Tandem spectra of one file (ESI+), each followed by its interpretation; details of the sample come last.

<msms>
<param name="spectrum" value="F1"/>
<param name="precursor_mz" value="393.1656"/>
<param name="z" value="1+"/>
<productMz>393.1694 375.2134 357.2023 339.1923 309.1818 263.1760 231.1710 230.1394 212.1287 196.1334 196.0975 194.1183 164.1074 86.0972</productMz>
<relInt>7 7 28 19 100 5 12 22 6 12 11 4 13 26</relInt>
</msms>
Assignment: Formula candidates: C19H25N2O7+, score 0.46. Small ions: 164.1074 C10H14NO+, 86.0972 C5H12N+. Commonly read as 86.0972 (leucine or isoleucine immonium), though other structures fit. Elutes at 366 s.

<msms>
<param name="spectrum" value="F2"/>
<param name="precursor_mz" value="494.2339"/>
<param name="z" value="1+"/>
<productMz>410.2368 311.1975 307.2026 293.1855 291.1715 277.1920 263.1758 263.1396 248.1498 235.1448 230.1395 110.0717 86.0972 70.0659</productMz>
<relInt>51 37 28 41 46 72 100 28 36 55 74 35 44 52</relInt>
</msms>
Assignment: Small ions: 110.0717 C5H8N3+, 86.0972 C5H12N+, 70.0659 C4H8N+. Commonly read as 110.0717 (histidine immonium), 86.0972 (leucine or isoleucine immonium), 70.0659 (proline immonium), though other structures fit. Elutes at 366 s.

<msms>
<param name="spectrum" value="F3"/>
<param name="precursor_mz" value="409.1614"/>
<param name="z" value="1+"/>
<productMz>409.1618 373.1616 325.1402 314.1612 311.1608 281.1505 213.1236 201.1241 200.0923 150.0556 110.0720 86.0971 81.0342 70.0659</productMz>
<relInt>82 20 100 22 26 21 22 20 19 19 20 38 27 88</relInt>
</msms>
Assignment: Formula candidates: C19H25N2O8+, score 0.46. Small ions: 110.0720 C5H8N3+, 86.0971 C5H12N+, 81.0342 C5H5O+, 70.0659 C4H8N+. Commonly read as 110.0720 (histidine immonium), 86.0971 (leucine or isoleucine immonium), 70.0659 (proline immonium), though other structures fit. Elutes at 366 s.

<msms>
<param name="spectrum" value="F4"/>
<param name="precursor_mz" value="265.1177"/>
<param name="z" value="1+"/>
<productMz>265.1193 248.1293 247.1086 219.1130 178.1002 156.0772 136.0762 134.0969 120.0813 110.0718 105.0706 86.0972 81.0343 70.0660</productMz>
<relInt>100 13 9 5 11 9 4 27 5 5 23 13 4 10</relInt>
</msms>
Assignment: Tentative composition C13H17N2O4+. Estimated probability 0.54. Elutes at 367 s.
Peak formulas, by exact mass: 70.0660: C4H8N+; 81.0343: C5H5O+; 86.0972: C5H12N+; 105.0706: C8H9+; 120.0813: C8H10N+; 134.0969: C9H12N+; 136.0762: C8H10NO+; 178.1002: C11H14O2+•; 219.1130: C12H15N2O2+; 247.1086: C13H15N2O3+; 265.1193: C13H17N2O4+ (precursor)

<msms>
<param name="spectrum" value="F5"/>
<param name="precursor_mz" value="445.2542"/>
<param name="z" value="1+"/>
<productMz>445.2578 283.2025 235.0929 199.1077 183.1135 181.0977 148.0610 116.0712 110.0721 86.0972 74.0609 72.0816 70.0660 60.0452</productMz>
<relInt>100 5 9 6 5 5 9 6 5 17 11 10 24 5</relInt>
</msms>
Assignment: Formula candidates: C21H37N2O8+, score 0.36. Precursor loses C6H10O5 to 283.2025. Small ions: 116.0712 C5H10NO2+, 110.0721 C5H8N3+, 86.0972 C5H12N+, 74.0609 C3H8NO+, 72.0816 C4H10N+, 70.0660 C4H8N+, 60.0452 C2H6NO+. Commonly read as 110.0721 (histidine immonium), 86.0972 (leucine or isoleucine immonium), 70.0660 (proline immonium), though other structures fit. Elutes at 367 s.

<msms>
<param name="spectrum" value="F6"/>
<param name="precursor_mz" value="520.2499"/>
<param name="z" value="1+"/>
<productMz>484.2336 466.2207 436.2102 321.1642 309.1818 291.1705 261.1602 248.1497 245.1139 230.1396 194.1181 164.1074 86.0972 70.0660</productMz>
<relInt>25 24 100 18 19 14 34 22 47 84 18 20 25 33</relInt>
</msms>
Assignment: C22H38N3O11+; most likely C22H37N3O11 as [M+H]+. No structure assigned. Estimated probability 0.83. Elutes at 368 s.
Peak formulas, by exact mass: 70.0660: C4H8N+; 86.0972: C5H12N+; 164.1074: C10H14NO+; 194.1181: C11H16NO2+; 230.1396: C11H20NO4+; 245.1139: C10H17N2O5+; 248.1497: C11H22NO5+; 261.1602: C15H21N2O2+; 309.1818: C16H25N2O4+; 436.2102: C21H30N3O7+; 466.2207: C22H32N3O8+

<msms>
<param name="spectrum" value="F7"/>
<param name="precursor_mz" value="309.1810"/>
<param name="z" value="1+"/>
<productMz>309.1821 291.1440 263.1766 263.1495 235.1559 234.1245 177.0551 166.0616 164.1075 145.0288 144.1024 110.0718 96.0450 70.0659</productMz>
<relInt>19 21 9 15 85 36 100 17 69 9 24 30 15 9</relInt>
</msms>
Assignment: C16H25N2O4+; most likely C16H24N2O4 as [M+H]+. No structure assigned. A better scan would help confirm this. Estimated probability 0.72. Elutes at 368 s.
Peak formulas, by exact mass: 70.0659: C4H8N+; 96.0450: C5H6NO+; 144.1024: C7H14NO2+; 145.0288: C9H5O2+; 164.1075: C10H14NO+; 177.0551: C10H9O3+; 263.1766: C15H23N2O2+; 309.1821: C16H25N2O4+ (precursor)

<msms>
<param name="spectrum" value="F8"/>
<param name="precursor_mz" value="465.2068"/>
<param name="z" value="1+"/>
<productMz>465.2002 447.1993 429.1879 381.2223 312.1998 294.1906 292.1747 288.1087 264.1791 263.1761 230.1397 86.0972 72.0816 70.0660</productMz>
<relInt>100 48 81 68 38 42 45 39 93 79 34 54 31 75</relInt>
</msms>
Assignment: Precursor loses H2O to 447.1993, 2 H2O to 429.1879. Small ions: 86.0972 C5H12N+, 72.0816 C4H10N+, 70.0660 C4H8N+. Commonly read as 86.0972 (leucine or isoleucine immonium), 70.0660 (proline immonium), though other structures fit. Elutes at 368 s.

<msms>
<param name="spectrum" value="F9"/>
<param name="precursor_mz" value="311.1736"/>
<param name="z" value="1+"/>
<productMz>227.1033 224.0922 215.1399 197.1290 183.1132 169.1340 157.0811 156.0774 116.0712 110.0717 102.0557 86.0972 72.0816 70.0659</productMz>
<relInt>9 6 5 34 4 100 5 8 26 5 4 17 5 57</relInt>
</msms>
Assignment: Small ions: 156.0774 C6H10N3O2+, 116.0712 C5H10NO2+, 86.0972 C5H12N+, 70.0659 C4H8N+. Commonly read as 86.0972 (leucine or isoleucine immonium), 70.0659 (proline immonium), though other structures fit. Elutes at 368 s.

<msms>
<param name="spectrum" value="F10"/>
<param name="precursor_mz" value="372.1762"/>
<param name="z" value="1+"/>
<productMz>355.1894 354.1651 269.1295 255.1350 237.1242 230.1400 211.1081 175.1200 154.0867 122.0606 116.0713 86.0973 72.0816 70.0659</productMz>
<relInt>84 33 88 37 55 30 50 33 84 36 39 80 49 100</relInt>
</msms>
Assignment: Small ions: 154.0867 C8H12NO2+, 122.0606 C7H8NO+, 116.0713 C5H10NO2+, 86.0973 C5H12N+, 72.0816 C4H10N+, 70.0659 C4H8N+. Commonly read as 86.0973 (leucine or isoleucine immonium), 70.0659 (proline immonium), though other structures fit. Elutes at 369 s.

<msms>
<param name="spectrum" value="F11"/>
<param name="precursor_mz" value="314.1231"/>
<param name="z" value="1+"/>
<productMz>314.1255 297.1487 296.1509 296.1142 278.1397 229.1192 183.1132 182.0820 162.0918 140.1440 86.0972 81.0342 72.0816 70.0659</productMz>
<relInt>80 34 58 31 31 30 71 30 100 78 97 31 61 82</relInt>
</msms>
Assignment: Tentative composition C14H20NO7+. A better scan would help confirm this. Estimated probability 0.82. Elutes at 369 s.
Peak formulas, by exact mass: 70.0659: C4H8N+; 72.0816: C4H10N+; 81.0342: C5H5O+; 86.0972: C5H12N+; 162.0918: C10H12NO+; 182.0820: C9H12NO3+; 296.1142: C14H18NO6+; 314.1255: C14H20NO7+ (precursor)

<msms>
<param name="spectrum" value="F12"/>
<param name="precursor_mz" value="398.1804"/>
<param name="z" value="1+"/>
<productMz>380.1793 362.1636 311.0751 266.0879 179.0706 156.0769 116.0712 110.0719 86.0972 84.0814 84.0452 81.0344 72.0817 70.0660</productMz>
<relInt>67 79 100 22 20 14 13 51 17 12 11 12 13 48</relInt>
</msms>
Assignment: Small ions: 156.0769 C6H10N3O2+, 116.0712 C5H10NO2+, 110.0719 C5H8N3+, 86.0972 C5H12N+, 84.0814 C5H10N+, 84.0452 C4H6NO+, 81.0344 C5H5O+, 72.0817 C4H10N+, 70.0660 C4H8N+. Commonly read as 110.0719 (histidine immonium), 86.0972 (leucine or isoleucine immonium), 70.0660 (proline immonium), though other structures fit. Elutes at 370 s.

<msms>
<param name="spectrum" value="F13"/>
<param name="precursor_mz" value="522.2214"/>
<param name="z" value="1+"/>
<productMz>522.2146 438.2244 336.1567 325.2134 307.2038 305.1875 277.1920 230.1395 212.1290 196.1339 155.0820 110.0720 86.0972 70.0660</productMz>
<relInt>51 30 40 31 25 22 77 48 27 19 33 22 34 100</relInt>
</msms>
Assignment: Small ions: 155.0820 C7H11N2O2+, 110.0720 C5H8N3+, 86.0972 C5H12N+, 70.0660 C4H8N+. Commonly read as 110.0720 (histidine immonium), 86.0972 (leucine or isoleucine immonium), 70.0660 (proline immonium), though other structures fit. Elutes at 370 s.

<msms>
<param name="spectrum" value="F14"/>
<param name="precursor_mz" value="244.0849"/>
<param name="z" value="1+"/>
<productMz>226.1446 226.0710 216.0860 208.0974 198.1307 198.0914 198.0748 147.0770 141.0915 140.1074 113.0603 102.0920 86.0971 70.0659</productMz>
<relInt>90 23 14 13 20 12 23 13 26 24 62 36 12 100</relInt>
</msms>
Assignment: Small ions: 141.0915 C8H13O2+, 140.1074 C8H14NO+, 113.0603 C6H9O2+, 102.0920 C5H12NO+, 86.0971 C5H12N+, 70.0659 C4H8N+. Commonly read as 70.0659 (proline immonium), though other structures fit. Elutes at 371 s.

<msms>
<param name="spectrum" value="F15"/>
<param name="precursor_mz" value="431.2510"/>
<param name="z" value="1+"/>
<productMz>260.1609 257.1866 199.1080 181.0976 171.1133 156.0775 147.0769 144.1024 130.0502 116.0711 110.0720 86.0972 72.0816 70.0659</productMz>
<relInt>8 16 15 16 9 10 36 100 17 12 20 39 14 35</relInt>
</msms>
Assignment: Tentative composition C19H35N4O7+. Another ion of the same compound would help confirm this. Estimated probability 0.82. Elutes at 371 s.
Peak formulas, by exact mass: 70.0659: C4H8N+; 72.0816: C4H10N+; 86.0972: C5H12N+; 110.0720: C5H8N3+; 116.0711: C5H10NO2+; 130.0502: C5H8NO3+; 144.1024: C7H14NO2+; 147.0769: C5H11N2O3+; 156.0775: C6H10N3O2+; 171.1133: C8H15N2O2+; 181.0976: C9H13N2O2+; 199.1080: C9H15N2O3+; 257.1866: C13H25N2O3+; 260.1609: C11H22N3O4+

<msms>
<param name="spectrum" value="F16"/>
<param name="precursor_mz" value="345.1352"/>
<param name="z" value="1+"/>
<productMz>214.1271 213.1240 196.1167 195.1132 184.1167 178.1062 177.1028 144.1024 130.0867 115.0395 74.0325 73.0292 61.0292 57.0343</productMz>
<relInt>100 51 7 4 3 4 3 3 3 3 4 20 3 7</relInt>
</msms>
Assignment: Small ions: 73.0292 C3H5O2+, 57.0343 C3H5O+. Elutes at 371 s.

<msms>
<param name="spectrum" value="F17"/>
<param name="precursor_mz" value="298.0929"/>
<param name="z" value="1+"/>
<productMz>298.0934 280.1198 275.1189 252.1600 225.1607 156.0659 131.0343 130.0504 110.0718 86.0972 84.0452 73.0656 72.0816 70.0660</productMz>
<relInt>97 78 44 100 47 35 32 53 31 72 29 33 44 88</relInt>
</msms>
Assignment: Small ions: 130.0504 C5H8NO3+, 110.0718 C5H8N3+, 86.0972 C5H12N+, 84.0452 C4H6NO+, 73.0656 C4H9O+, 72.0816 C4H10N+, 70.0660 C4H8N+. Commonly read as 110.0718 (histidine immonium), 86.0972 (leucine or isoleucine immonium), 84.0452 (glutamate or glutamine fragment), though other structures fit. Elutes at 371 s.

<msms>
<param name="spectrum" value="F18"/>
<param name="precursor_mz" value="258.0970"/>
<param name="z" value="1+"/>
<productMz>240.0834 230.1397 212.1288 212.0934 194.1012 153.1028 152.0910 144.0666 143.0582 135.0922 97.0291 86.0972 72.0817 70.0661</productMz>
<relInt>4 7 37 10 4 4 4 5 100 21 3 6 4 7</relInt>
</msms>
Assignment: Tentative composition C11H16NO6+. Estimated probability 0.85. Elutes at 372 s.
Peak formulas, by exact mass: 70.0661: C4H8N+; 86.0972: C5H12N+; 144.0666: C6H10NO3+; 212.0934: C10H14NO4+

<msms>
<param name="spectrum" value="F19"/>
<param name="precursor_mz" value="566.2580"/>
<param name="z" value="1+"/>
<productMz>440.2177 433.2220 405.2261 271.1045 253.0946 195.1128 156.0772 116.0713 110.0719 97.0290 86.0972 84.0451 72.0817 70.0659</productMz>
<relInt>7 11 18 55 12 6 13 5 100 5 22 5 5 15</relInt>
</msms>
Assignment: Formula candidates: C27H37N5NaO7+, score 0.11. Small ions: 156.0772 C6H10N3O2+, 110.0719 C5H8N3+, 86.0972 C5H12N+, 70.0659 C4H8N+. Commonly read as 110.0719 (histidine immonium), 86.0972 (leucine or isoleucine immonium), 70.0659 (proline immonium), though other structures fit. Elutes at 373 s.

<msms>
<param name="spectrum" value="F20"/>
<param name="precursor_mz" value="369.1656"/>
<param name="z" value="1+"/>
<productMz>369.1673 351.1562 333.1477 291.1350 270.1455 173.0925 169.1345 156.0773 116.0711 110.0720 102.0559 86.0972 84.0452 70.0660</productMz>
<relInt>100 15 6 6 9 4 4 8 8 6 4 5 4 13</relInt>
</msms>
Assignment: Tentative composition C17H25N2O7+. Another ion of the same compound would help confirm this. Estimated probability 0.73. Elutes at 373 s.
Peak formulas, by exact mass: 70.0660: C4H8N+; 84.0452: C4H6NO+; 86.0972: C5H12N+; 102.0559: C4H8NO2+; 116.0711: C5H10NO2+; 169.1345: C9H17N2O+; 173.0925: C7H13N2O3+; 291.1350: C15H19N2O4+; 351.1562: C17H23N2O6+; 369.1673: C17H25N2O7+ (precursor)

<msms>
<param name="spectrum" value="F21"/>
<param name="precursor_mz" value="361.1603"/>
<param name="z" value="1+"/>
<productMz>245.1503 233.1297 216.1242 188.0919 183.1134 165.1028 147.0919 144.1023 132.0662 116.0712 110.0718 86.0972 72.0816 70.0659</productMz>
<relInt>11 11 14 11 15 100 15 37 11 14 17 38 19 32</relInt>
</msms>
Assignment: Tentative composition C15H25N2O8+. Estimated probability 0.53. Elutes at 373 s.
Peak formulas, by exact mass: 70.0659: C4H8N+; 72.0816: C4H10N+; 86.0972: C5H12N+; 116.0712: C5H10NO2+; 132.0662: C5H10NO3+; 144.1023: C7H14NO2+; 147.0919: C9H11N2+; 165.1028: C9H13N2O+; 183.1134: C9H15N2O2+; 188.0919: C8H14NO4+; 216.1242: C10H18NO4+; 233.1297: C13H17N2O2+; 245.1503: C11H21N2O4+

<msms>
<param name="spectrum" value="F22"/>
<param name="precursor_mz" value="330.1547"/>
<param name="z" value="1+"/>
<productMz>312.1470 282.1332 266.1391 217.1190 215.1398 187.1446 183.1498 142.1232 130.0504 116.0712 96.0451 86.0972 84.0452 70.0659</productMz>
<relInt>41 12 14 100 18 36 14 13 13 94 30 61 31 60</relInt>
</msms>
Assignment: Tentative composition C15H24NO7+. Estimated probability 0.60. Elutes at 373 s.
Peak formulas, by exact mass: 70.0659: C4H8N+; 84.0452: C4H6NO+; 86.0972: C5H12N+; 96.0451: C5H6NO+; 116.0712: C5H10NO2+; 130.0504: C5H8NO3+; 142.1232: C8H16NO+; 266.1391: C14H20NO4+

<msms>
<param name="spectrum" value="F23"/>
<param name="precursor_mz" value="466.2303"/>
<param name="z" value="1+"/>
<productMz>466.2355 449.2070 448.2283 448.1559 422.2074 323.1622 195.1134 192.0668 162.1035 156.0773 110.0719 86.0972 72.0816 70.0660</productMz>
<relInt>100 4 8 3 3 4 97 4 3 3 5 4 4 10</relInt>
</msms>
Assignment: Small ions: 70.0660 C4H8N+. Elutes at 374 s.

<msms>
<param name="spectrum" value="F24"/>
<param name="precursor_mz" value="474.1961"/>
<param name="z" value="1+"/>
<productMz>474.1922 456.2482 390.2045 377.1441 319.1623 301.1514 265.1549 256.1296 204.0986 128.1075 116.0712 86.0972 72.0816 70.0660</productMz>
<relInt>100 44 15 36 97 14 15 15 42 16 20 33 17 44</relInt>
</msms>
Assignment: Small ions: 128.1075 C7H14NO+, 116.0712 C5H10NO2+, 86.0972 C5H12N+, 72.0816 C4H10N+, 70.0660 C4H8N+. Commonly read as 86.0972 (leucine or isoleucine immonium), 70.0660 (proline immonium), though other structures fit. Elutes at 375 s.

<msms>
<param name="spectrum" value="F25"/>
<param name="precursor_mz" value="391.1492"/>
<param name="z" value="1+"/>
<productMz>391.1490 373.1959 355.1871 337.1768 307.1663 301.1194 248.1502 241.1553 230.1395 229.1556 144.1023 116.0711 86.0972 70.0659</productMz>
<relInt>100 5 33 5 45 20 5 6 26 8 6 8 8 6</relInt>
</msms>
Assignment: Small ions: 144.1023 C7H14NO2+, 116.0711 C5H10NO2+, 86.0972 C5H12N+, 70.0659 C4H8N+. Commonly read as 86.0972 (leucine or isoleucine immonium), though other structures fit. Elutes at 375 s.

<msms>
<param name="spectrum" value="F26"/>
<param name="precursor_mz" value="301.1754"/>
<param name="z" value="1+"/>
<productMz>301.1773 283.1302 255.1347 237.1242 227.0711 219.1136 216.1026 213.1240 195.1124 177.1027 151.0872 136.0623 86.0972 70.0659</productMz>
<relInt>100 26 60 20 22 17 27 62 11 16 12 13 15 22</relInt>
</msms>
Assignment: Tentative composition C14H25N2O5+. A better scan would help confirm this. Estimated probability 0.77. Elutes at 376 s.
Peak formulas, by exact mass: 70.0659: C4H8N+; 86.0972: C5H12N+; 151.0872: C8H11N2O+; 213.1240: C10H17N2O3+; 216.1026: C13H14NO2+; 219.1136: C12H15N2O2+; 237.1242: C12H17N2O3+; 255.1347: C12H19N2O4+; 301.1773: C14H25N2O5+ (precursor)

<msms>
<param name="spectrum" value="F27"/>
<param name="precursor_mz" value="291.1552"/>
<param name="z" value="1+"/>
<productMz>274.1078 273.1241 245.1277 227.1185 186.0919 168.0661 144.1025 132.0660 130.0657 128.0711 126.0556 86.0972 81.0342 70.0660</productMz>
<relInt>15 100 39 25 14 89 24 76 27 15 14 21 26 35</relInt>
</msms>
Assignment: C12H23N2O6+; most likely C12H22N2O6 as [M+H]+. No structure assigned. Likely class: Carboxylic acids and derivatives. A better scan would help confirm this. Estimated probability 0.91. Elutes at 376 s.
Peak formulas, by exact mass: 70.0660: C4H8N+; 81.0342: C5H5O+; 86.0972: C5H12N+; 126.0556: C6H8NO2+; 128.0711: C6H10NO2+; 130.0657: C9H8N+; 132.0660: C5H10NO3+; 144.1025: C7H14NO2+

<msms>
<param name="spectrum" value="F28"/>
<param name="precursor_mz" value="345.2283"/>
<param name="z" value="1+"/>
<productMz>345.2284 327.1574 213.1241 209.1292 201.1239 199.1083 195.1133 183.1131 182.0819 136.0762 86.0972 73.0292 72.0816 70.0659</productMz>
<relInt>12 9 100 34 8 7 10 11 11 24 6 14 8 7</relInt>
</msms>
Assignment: Small ions: 136.0762 C8H10NO+, 86.0972 C5H12N+, 73.0292 C3H5O2+, 72.0816 C4H10N+, 70.0659 C4H8N+. Commonly read as 136.0762 (tyrosine immonium), though other structures fit. Elutes at 377 s.

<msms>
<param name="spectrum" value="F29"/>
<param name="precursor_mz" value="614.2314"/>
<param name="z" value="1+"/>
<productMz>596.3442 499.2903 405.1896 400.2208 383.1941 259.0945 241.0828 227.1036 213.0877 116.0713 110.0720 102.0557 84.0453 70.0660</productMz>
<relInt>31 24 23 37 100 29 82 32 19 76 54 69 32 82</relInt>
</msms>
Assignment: Formula candidates: C28H37N3NaO11+, score 0.10. Small ions: 116.0713 C5H10NO2+, 110.0720 C5H8N3+, 102.0557 C4H8NO2+, 84.0453 C4H6NO+, 70.0660 C4H8N+. Commonly read as 110.0720 (histidine immonium), 84.0453 (glutamate or glutamine fragment), 70.0660 (proline immonium), though other structures fit. Elutes at 378 s.

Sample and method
Source given for the study: cereal vinegar sediment (food)
Mass spectrometer: Q Exactive HF-X
Method: positive mode, HSS T3, Q Exactive HF-X
Material: cereal vinegar sediment
Extract: 80% methanol
Project: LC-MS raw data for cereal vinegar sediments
